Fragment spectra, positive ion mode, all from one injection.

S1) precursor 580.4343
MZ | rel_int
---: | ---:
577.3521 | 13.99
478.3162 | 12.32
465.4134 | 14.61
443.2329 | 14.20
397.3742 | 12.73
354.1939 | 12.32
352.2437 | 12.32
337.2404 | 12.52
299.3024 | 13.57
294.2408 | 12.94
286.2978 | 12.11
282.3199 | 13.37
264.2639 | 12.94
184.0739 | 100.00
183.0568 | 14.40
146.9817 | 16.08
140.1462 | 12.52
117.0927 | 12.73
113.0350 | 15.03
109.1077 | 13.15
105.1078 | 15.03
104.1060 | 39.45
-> Ion formula probably C30H63NO7P+. A better scan would help confirm this. Eluted at 528 s.

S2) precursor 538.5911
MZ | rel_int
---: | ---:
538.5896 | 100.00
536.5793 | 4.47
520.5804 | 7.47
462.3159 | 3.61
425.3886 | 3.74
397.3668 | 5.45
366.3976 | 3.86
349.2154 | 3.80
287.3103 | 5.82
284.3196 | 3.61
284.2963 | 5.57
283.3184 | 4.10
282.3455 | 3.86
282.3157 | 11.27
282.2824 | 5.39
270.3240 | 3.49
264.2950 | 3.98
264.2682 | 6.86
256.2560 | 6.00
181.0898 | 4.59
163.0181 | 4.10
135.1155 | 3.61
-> Ion formula probably C36H76NO+. A better scan would help confirm this. Eluted at 531 s.

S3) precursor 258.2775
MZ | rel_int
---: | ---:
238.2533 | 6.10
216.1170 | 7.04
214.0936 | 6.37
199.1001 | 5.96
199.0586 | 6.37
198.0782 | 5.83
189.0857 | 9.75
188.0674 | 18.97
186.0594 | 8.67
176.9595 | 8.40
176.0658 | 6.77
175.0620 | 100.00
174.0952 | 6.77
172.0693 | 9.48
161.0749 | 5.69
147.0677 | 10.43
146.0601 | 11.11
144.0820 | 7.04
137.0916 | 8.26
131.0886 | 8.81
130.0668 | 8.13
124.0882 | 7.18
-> Ion formula probably C16H36NO+. Much of the strong signal is not assigned to this ion. Eluted at 544 s.

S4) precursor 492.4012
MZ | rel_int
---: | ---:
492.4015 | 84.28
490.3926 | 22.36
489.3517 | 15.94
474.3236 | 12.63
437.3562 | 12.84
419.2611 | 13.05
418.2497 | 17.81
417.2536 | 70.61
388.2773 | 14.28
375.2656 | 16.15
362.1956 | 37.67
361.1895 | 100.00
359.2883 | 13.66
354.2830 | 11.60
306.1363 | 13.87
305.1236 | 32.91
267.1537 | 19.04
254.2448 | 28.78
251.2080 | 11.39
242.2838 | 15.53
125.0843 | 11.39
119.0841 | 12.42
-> Ion formula probably C28H55NNaO4+. This ion alone may not settle the call. Much of the strong signal is not assigned to this ion. Eluted at 547 s.

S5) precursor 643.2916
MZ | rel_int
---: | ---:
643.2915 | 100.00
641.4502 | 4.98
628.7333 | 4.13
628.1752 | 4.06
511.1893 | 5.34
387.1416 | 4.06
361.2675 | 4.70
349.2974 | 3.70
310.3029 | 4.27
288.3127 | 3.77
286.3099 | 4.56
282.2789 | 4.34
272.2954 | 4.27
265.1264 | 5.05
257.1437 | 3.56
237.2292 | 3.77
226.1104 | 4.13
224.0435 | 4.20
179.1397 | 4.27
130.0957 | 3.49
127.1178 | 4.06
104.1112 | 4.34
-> Composition C33H50NaO7P2+; not identified further. This ion alone may not settle the call. Eluted at 547 s.

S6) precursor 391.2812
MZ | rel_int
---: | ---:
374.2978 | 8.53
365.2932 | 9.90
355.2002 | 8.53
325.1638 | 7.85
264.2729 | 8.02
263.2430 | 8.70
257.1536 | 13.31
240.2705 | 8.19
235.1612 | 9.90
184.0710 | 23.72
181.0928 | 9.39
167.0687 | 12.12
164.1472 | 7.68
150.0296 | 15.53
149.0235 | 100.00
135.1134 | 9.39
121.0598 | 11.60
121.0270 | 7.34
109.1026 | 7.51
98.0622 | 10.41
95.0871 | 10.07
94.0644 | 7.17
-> Ion C24H39O4+, likely [M+H]+ of C24H38O4; structure open. Likely class: Benzene and substituted derivatives. Eluted at 550 s.
Peaks: m/z 121.0270 C7H5O2+; m/z 149.0235 C8H5O3+; m/z 167.0687 C9H11O3+; m/z 184.0710 C9H12O4+•

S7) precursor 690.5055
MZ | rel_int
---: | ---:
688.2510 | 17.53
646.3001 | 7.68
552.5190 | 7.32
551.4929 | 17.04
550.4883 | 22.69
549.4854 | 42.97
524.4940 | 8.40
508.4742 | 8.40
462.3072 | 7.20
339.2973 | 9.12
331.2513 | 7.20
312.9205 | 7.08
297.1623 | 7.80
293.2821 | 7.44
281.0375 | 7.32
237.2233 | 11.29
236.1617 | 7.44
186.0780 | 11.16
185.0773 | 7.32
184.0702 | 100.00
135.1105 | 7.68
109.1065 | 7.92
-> Ion formula probably C37H73NO8P+. Eluted at 552 s.

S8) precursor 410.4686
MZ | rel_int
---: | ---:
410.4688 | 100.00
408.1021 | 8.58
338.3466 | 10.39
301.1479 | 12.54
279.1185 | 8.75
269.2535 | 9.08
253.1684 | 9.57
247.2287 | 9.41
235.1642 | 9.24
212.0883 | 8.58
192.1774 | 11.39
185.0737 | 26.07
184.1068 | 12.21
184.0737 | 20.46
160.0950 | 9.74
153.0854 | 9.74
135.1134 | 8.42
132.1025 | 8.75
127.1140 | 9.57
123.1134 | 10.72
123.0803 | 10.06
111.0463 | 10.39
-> By mass alone: 132.1025 C6H14NO2+. Eluted at 553 s.

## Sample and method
Organism: Homo sapiens
Mass spectrometer: maXis
Treatment: culture in medium at set pH
Material: cystic fibrosis sputum
Clinical group: cystic fibrosis
Dose: pH 8.5
Dataset: WinCF pH Experiment Dec 2015
Tags: Cystic Fibrosis
Accession: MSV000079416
